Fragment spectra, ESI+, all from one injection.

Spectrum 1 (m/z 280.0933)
- m/z=103.0376, I=6 "C4H7O3+"
- m/z=104.1069, I=22 "C5H14NO+"
- m/z=146.9822, I=14 "C2H5NaO4P+"
- m/z=162.1123, I=10 "C7H16NO3+"
- m/z=168.9621, I=9
- m/z=197.7753, I=5
- m/z=206.0533, I=7 "C5H14NNaO4P+ loss of C3H6O2"
- m/z=221.0197, I=100 "C5H11NaO6P+ loss of C3H9N"
- m/z=222.0201, I=21
- m/z=223.0232, I=7
Call: Tentatively Glycero-3-phosphocholine, C[N+](C)(C)CCOP(=O)([O-])OCC(O)CO (C8H20NO6P, [M+Na]+). Likely class: Glycerophospholipids. A better scan would help confirm this. (p = 0.54). RT 0.3 min.
Possible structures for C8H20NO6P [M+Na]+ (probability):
0.54 Glycero-3-phosphocholine, C[N+](C)(C)CCOP(=O)([O-])OCC(O)CO
0.10 beta-glycerylphosphocholine, C[N+](C)(C)CCOP(=O)([O-])OC(CO)CO
0.36 other

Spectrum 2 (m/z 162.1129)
- m/z=49.0461, I=5
- m/z=95.0081, I=4
- m/z=100.1089, I=4
- m/z=102.0904, I=68 "C5H12NO+ loss of C2H4O2"
- m/z=103.0383, I=55 "C4H7O3+ loss of C3H9N"
- m/z=103.0920, I=4
- m/z=113.9762, I=4
- m/z=121.9515, I=5
- m/z=156.9744, I=4
- m/z=162.1120, I=100 "C7H16NO3+ precursor"
Call: Likely formula C7H16NO3 ([M]+, ion C7H16NO3+). A better scan would help confirm this. (p = 0.74). RT 0.3 min.
Possible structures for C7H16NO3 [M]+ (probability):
0.12 CC(=O)OC(O)C[N+](C)(C)C (in silico)
0.10 Carnitine, C[N+](C)(C)CC(O)CC(=O)O
0.06 (2-hydroxy-3-methoxy-3-oxopropyl)-trimethylazanium, COC(=O)C(O)C[N+](C)(C)C
0.72 other

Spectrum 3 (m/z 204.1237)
- m/z=99.0424, I=11 "C5H7O2+"
- m/z=112.1111, I=16 "C7H14N+ loss of C2H4O4"
- m/z=123.1147, I=10
- m/z=129.0764, I=31
- m/z=130.0834, I=10
- m/z=144.1008, I=100 "C7H14NO2+ loss of C2H4O2"
- m/z=145.0519, I=46
- m/z=154.9397, I=11
- m/z=162.9483, I=12
- m/z=204.1225, I=81 "C9H18NO4+ precursor"
Call: Ion formula probably C9H18NO4+. A better scan would help confirm this. (p = 0.89). RT 0.3 min.

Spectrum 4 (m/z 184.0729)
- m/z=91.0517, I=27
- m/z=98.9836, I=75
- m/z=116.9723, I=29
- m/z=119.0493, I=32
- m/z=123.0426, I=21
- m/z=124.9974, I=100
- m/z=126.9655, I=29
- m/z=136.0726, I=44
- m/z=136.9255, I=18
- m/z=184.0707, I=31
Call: The ion is C5H15NO4P+. A better scan would help confirm this. Much of the strong signal is not assigned to this ion. RT 0.4 min.

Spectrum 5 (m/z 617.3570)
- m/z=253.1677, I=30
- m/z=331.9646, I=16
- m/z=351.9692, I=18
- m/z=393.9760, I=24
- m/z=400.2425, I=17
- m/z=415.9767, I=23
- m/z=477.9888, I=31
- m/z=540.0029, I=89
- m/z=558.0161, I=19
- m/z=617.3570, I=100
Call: Ion formula probably C26H49N8O9+. A better scan would help confirm this. Much of the strong signal is not assigned to this ion. RT 3.2 min.

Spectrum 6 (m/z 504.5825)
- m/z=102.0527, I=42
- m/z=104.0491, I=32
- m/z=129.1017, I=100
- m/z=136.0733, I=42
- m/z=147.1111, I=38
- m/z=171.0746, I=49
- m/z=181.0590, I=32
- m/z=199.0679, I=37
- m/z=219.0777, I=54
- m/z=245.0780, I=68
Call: By mass alone: 147.1111 C6H15N2O2+, 104.0491 C7H6N+. RT 3.6 min.

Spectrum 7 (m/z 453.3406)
- m/z=114.0909, I=51 "C6H12NO+"
- m/z=209.1636, I=36 "C12H21N2O+"
- m/z=210.1691, I=27
- m/z=226.1905, I=52 "C12H24N3O+"
- m/z=322.2461, I=48 "C18H32N3O2+"
- m/z=339.2715, I=37
- m/z=340.2656, I=26
- m/z=435.3317, I=92 "C24H43N4O3+ loss of H2O"
- m/z=436.3356, I=30
- m/z=453.3395, I=100 "C24H45N4O4+ precursor"
Call: Ion formula probably C24H45N4O4+. A better scan would help confirm this. (p = 0.82). RT 3.7 min.

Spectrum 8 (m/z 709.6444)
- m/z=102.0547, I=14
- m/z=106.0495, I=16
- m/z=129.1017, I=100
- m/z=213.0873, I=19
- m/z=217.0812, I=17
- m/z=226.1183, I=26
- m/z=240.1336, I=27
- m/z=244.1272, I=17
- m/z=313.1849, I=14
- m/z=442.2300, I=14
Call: By mass alone: 106.0495 C3H8NO3+, 102.0547 C4H8NO2+. RT 3.8 min.

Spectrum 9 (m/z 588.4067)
- m/z=101.0767, I=12
- m/z=120.0796, I=13 "C8H10N+"
- m/z=136.0755, I=17 "C8H10NO+"
- m/z=165.0479, I=15
- m/z=171.1154, I=14
- m/z=173.1253, I=14
- m/z=216.0987, I=11
- m/z=475.9948, I=16
- m/z=586.0341, I=13
- m/z=588.4088, I=100 "C30H55N5NaO5+ precursor"
Call: Ion formula probably C30H55N5NaO5+. This ion alone may not settle the call. (p = 0.61). RT 4.1 min.

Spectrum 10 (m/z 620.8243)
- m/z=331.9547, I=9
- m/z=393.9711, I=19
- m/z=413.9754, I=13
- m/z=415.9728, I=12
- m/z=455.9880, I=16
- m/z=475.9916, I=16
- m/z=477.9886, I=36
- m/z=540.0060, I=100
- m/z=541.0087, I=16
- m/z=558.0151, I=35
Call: Reads as inorganic or metal-containing ion. A better scan would help confirm this. (p = 0.78). RT 5.7 min.

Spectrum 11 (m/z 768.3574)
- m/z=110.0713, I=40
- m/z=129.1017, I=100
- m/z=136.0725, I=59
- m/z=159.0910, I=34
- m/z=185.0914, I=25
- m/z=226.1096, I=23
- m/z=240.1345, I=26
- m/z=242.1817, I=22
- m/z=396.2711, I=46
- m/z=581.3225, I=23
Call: Not annotated. RT 6.7 min.

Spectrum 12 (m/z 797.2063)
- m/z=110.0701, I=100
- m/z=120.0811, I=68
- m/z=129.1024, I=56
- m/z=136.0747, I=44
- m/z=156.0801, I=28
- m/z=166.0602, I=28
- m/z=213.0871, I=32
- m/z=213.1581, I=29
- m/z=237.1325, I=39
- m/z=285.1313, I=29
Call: By mass alone: 156.0801 C11H10N+, 120.0811 C8H10N+. Often a marker: 120.0811 (phenylalanine immonium); isomers are possible. RT 7.1 min.

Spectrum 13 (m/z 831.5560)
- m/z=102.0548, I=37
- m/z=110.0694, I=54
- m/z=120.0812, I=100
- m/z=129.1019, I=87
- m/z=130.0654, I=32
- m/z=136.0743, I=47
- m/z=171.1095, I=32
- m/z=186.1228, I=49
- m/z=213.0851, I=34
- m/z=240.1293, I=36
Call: By mass alone: 130.0654 C9H8N+, 120.0812 C8H10N+, 102.0548 C4H8NO2+. Often a marker: 130.0654 (indole methylene), 120.0812 (phenylalanine immonium); isomers are possible. RT 7.2 min.

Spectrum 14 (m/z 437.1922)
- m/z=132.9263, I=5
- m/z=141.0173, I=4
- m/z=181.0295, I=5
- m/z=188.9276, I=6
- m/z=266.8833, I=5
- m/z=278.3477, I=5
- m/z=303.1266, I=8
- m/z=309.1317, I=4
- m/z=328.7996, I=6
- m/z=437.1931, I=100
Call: Ion formula probably C24H30NaO6+. A better scan would help confirm this. RT 7.7 min.

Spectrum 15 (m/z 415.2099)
- m/z=103.0509, I=8
- m/z=105.0687, I=16 "C8H9+"
- m/z=107.0871, I=14
- m/z=117.0661, I=9
- m/z=119.0852, I=100 "C9H11+"
- m/z=120.0920, I=24
- m/z=133.0619, I=12
- m/z=135.0808, I=16 "C9H11O+"
- m/z=145.0997, I=8 "C11H13+"
- m/z=309.0407, I=8
Call: Likely formula C24H30O6 ([M+H]+, ion C24H31O6+). (p = 0.75). RT 7.8 min.
Possible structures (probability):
0.13 Dimethyldibenzylidene sorbitol, Cc1ccc(C2OC3COC(c4ccc(C)c(C)c4)OC3C(C(O)CO)O2)cc1C as [M+H]+
0.07 COCC(Cc1ccc(OC)c(OC)c1)C(COC)Cc1cc(OC)c2c(c1)OCO2 as [M+H-H2O]+
0.80 other

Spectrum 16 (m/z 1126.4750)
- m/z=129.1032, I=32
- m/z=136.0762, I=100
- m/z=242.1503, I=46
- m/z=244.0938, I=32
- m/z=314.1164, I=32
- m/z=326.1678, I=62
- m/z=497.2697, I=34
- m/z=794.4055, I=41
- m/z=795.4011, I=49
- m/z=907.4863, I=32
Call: By mass alone: 136.0762 C8H10NO+, 129.1032 C6H13N2O+. Often a marker: 136.0762 (tyrosine immonium); isomers are possible. RT 7.9 min.

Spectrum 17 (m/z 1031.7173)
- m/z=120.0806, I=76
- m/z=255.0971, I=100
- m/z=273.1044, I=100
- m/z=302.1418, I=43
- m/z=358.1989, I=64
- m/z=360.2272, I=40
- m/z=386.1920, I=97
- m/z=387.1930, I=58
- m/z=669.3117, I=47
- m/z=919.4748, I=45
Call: By mass alone: 120.0806 C8H10N+. Often a marker: 120.0806 (phenylalanine immonium); isomers are possible. RT 8.1 min.

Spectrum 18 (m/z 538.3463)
- m/z=124.9989, I=11 "C2H6O4P+"
- m/z=161.1315, I=7 "C12H17+"
- m/z=184.0726, I=100 "C5H15NO4P+"
- m/z=185.0762, I=10
- m/z=288.7498, I=8
- m/z=364.1177, I=7
- m/z=439.9239, I=7
- m/z=441.2237, I=6
- m/z=463.0924, I=7
- m/z=495.7220, I=7
Call: Ion formula probably C26H53NO8P+. Likely class: Glycerophospholipids. (p = 0.66). RT 9.2 min.

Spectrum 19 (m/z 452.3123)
- m/z=155.0090, I=26 "C3H8O5P+"
- m/z=169.0273, I=17
- m/z=184.0951, I=10 "C9H14NO3+"
- m/z=280.2988, I=100 "C19H38N+"
- m/z=281.3020, I=25
- m/z=299.3103, I=15
- m/z=313.2762, I=35
- m/z=378.2784, I=14 "C19H41NO4P+ loss of C3H6O2"
- m/z=434.3070, I=17
- m/z=452.3073, I=17 "C22H47NO6P+ precursor"
Call: Likely formula C22H46NO6P ([M+H]+, ion C22H47NO6P+). Likely class: Glycerophospholipids. A better scan would help confirm this. (p = 0.91). RT 9.2 min.

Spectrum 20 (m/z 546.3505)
- m/z=104.1067, I=36 "C5H14NO+"
- m/z=105.1103, I=11
- m/z=146.9820, I=31 "C2H5NaO4P+"
- m/z=341.3050, I=30 "C21H41O3+"
- m/z=461.2589, I=12 "C21H43NaO7P+ loss of C5H11N"
- m/z=485.2603, I=12
- m/z=487.2781, I=100 "C23H45NaO7P+ loss of C3H9N"
- m/z=488.2802, I=33
- m/z=489.2853, I=12
- m/z=546.3449, I=19 "C26H54NNaO7P+ precursor"
Call: Tentatively the lipid LPC 18:0 (C26H54NO7P, [M+Na]+). (p = 0.58). RT 9.4 min.

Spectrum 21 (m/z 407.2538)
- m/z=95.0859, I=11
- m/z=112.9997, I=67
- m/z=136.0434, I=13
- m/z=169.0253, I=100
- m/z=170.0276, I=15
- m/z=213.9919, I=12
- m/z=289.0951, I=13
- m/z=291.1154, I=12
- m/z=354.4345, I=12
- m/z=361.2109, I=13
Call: Precursor loses C2H6O to 361.2109. By mass alone: 95.0859 C7H11+. RT 9.5 min.

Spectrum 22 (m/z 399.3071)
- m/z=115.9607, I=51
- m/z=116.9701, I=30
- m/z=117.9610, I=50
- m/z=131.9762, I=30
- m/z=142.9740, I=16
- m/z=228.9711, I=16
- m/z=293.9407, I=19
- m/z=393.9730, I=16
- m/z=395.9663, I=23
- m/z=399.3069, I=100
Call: Ion formula probably C21H44NaO5+. This ion alone may not settle the call. Much of the strong signal is not assigned to this ion. RT 10.1 min.

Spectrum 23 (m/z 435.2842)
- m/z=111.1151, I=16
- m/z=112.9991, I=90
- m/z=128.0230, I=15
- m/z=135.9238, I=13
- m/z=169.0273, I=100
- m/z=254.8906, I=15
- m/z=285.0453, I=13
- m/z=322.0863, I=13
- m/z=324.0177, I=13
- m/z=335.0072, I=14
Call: The ion is C22H44O6P+. A better scan would help confirm this. Much of the strong signal is not assigned to this ion. RT 10.3 min.

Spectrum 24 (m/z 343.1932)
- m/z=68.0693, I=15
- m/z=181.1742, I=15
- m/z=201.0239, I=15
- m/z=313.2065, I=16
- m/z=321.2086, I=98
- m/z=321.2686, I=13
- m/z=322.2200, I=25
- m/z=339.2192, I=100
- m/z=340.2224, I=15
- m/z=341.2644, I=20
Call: No confident match or formula. RT 11.4 min.

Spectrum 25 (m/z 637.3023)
- m/z=147.1146, I=20
- m/z=163.0141, I=14 "C5H8O4P+"
- m/z=239.0443, I=14
- m/z=337.0254, I=58
- m/z=393.0844, I=48 "C15H23O8P2+"
- m/z=469.1139, I=18 "C21H27O8P2+"
- m/z=525.1770, I=64 "C25H35O8P2+"
- m/z=581.2405, I=100 "C29H43O8P2+ loss of C4H8"
- m/z=582.2439, I=41
- m/z=637.3004, I=45 "C33H51O8P2+ precursor"
Call: Ion formula probably C33H51O8P2+. (p = 0.58). RT 11.7 min.
Possible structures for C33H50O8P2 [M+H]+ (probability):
0.47 CC(C)(C)c1ccc(OP2(=O)OCC3(CO2)COP(=O)(Oc2ccc(C(C)(C)C)cc2C(C)(C)C)OC3)c(C(C)(C)C)c1
0.53 other

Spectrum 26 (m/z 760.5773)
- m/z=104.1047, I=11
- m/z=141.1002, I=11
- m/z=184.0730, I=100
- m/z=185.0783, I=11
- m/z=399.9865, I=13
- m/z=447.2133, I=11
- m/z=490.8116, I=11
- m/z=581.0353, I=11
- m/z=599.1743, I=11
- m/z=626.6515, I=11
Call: Ion formula probably C42H83NO8P+. A better scan would help confirm this. RT 11.7 min.

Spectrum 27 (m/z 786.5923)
- m/z=184.0722, I=100 "C5H15NO4P+"
- m/z=227.0147, I=10
- m/z=548.5215, I=11
- m/z=563.3120, I=10
- m/z=603.5378, I=14
- m/z=605.5533, I=10
- m/z=659.5811, I=13
- m/z=692.0446, I=11
- m/z=715.6935, I=11
- m/z=772.9781, I=11
Call: Ion formula probably C44H85NO8P+. A better scan would help confirm this. (p = 0.74). RT 11.8 min.

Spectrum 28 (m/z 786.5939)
- m/z=87.0589, I=8
- m/z=125.0003, I=7 "C2H6O4P+"
- m/z=151.1527, I=8
- m/z=184.0727, I=100 "C5H15NO4P+"
- m/z=185.0807, I=11 "C9H13O4+"
- m/z=186.0887, I=10 "C5H17NO4P+"
- m/z=264.2498, I=8
- m/z=603.5321, I=17 "C39H71O4+"
- m/z=605.5502, I=10 "C39H73O4+"
- m/z=767.2778, I=8
Call: Ion formula probably C44H85NO8P+. Likely class: Glycerophospholipids. (p = 0.76). RT 12.3 min.

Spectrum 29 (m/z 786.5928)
- m/z=125.1301, I=6
- m/z=184.0724, I=100 "C5H15NO4P+"
- m/z=185.0754, I=14
- m/z=603.5278, I=8
- m/z=605.5527, I=26
- m/z=725.5990, I=7
- m/z=726.0494, I=7
- m/z=784.5192, I=7
- m/z=784.6063, I=7
- m/z=786.5991, I=12 "C44H85NO8P+ precursor"
Call: Ion formula probably C44H85NO8P+. (p = 0.64). RT 12.9 min.

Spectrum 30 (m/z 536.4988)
- m/z=121.1066, I=6
- m/z=184.8888, I=10
- m/z=250.2531, I=14 "C17H32N+"
- m/z=251.8273, I=6
- m/z=262.2520, I=100 "C18H32N+"
- m/z=263.2539, I=14
- m/z=280.2649, I=29 "C18H34NO+"
- m/z=282.2799, I=8 "C18H36NO+"
- m/z=500.4779, I=7 "C34H62NO+ loss of 2 H2O"
- m/z=518.5012, I=7
Call: Tentatively the lipid Cer 34:2;O2 (C34H65NO3, [M+H]+). A better scan would help confirm this. (p = 0.55). RT 13.4 min.

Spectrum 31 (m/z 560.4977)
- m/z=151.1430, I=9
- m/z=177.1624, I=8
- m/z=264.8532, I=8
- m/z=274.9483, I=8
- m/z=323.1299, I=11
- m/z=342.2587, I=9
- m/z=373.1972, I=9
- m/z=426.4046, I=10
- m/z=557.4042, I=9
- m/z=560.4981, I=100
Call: The ion is C34H67NNaO3+. This ion alone may not settle the call. RT 13.7 min.

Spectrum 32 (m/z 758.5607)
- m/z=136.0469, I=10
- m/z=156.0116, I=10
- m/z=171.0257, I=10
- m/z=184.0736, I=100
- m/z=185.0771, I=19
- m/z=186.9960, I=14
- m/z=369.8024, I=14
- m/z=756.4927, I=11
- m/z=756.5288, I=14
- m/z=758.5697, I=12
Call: Probably PC 34:2, C42H80NO8P, as [M+H]+. A better scan would help confirm this. (p = 0.89). RT 14.0 min.

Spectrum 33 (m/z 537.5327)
- m/z=252.2677, I=9 "C17H34N+"
- m/z=264.2684, I=29 "C18H34N+"
- m/z=265.2717, I=15
- m/z=281.2954, I=23 "C18H37N2+"
- m/z=282.2787, I=100 "C18H36NO+"
- m/z=283.2813, I=14
- m/z=284.2879, I=4
- m/z=299.3056, I=22 "C18H39N2O+"
- m/z=522.5212, I=5
- m/z=537.5320, I=6 "C34H69N2O2+ precursor"
Call: Ion formula probably C34H69N2O2+. (p = 0.63). RT 14.0 min.
Possible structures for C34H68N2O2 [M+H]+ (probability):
0.33 N-[2-(hexadecanoylamino)ethyl]hexadecanamide, CCCCCCCCCCCCCCCC(=O)NCCNC(=O)CCCCCCCCCCCCCCC
0.04 N-(2-aminoethyl)-N-hexadecanoylhexadecanamide, CCCCCCCCCCCCCCCC(=O)N(CCN)C(=O)CCCCCCCCCCCCCCC
0.63 other

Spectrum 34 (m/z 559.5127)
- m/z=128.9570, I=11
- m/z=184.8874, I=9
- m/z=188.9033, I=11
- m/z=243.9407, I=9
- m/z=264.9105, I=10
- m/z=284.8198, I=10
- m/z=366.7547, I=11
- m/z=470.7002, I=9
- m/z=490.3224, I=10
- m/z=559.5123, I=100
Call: The ion is C34H68N2NaO2+. This ion alone may not settle the call. RT 14.0 min.

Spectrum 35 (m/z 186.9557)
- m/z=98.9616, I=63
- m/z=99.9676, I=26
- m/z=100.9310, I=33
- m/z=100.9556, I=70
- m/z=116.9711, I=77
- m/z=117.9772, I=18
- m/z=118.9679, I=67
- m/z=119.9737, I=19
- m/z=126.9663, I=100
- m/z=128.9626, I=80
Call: Reads as inorganic or metal-containing ion. (p = 0.80). RT 16.4 min.

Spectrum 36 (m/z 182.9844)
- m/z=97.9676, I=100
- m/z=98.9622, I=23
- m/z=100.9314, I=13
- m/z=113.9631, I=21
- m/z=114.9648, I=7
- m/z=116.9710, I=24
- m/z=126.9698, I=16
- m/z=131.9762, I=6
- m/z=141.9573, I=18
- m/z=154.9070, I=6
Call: Reads as inorganic or metal-containing ion. (p = 0.80). RT 16.9 min.

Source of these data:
Species: Homo sapiens
Instrument: maXis
Sample metadata: method: aqueous extract, maXis; material: gastrointestinal mucosal biopsy or stool
Dataset: Human dataset
Tags: Human, Gastrointestinal tract
Repository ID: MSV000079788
